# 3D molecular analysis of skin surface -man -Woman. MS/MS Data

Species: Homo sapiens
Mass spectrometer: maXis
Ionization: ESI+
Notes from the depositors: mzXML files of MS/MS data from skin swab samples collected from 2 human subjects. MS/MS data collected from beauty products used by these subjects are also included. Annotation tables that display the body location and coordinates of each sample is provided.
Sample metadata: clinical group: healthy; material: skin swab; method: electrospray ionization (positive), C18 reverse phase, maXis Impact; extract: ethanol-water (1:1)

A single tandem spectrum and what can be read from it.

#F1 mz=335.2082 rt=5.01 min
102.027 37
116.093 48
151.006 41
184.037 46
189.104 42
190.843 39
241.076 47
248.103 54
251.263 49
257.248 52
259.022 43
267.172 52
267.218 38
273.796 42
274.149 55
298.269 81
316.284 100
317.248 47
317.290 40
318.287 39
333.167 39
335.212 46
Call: Tentative composition C16H31O7+. The call may need more than this one scan. Some main peaks are unassigned, so the spectrum may be mixed.
